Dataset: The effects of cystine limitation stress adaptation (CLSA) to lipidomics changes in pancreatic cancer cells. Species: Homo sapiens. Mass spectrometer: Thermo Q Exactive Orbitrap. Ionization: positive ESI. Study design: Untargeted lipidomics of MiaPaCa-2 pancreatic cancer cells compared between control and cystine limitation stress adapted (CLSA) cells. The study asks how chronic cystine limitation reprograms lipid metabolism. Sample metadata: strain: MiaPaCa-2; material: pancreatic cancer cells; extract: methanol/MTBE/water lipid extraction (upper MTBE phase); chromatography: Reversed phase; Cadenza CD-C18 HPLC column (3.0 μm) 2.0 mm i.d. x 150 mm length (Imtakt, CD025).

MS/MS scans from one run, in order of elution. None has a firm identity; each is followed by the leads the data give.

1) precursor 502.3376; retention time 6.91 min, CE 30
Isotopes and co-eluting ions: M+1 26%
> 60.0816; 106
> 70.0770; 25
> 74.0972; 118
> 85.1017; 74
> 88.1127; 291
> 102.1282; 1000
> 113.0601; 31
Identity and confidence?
Candidate ion formulas, none certain: C26H48NO8+, score 0.89. If C26H48NO8+: fragment formulas: 102.1282 C6H16N+, 88.1127 C5H14N+, 85.1017 C6H13+, 74.0972 C4H12N+, 60.0816 C3H10N+. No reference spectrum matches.

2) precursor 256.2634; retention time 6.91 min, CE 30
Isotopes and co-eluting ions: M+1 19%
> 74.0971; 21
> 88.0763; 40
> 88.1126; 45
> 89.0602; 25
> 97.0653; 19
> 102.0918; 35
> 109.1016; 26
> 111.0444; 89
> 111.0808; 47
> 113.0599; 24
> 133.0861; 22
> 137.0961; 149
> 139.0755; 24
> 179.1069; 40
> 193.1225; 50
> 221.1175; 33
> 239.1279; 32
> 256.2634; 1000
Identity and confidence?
Tentative composition C16H34NO+. A better scan would help confirm this.

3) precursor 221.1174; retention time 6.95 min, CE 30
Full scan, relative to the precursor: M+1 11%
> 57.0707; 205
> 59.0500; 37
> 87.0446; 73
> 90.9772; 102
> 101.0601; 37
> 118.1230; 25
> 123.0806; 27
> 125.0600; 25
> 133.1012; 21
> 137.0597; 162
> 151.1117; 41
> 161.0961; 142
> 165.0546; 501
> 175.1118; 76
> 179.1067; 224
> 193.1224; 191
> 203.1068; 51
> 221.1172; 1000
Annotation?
Likely formula C13H16O3 ([M+H]+, ion C13H17O3+). Estimated probability 0.80.
Assigned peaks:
- 57.0707: C4H9+
- 59.0500: C3H7O+
- 87.0446: C4H7O2+
- 101.0601: C5H9O2+
- 123.0806: C8H11O+ (C5H6O2 lost)
- 125.0600: C7H9O2+ (C6H8O lost)
- 133.1012: C10H13+ (C3H4O3 lost)
- 137.0597: C8H9O2+ (C5H8O lost)
- 151.1117: C10H15O+ (C3H2O2 lost)
- 161.0961: C11H13O+ (C2H4O2 lost)
- 165.0546: C9H9O3+ (C4H8 lost)
- 175.1118: C12H15O+ (CH2O2 lost)
- 179.1067: C11H15O2+ (C2H2O lost)
- 193.1224: C12H17O2+ (CO lost)
- 203.1068: C13H15O2+ (H2O lost)
- 221.1172: C13H17O3+ (precursor)
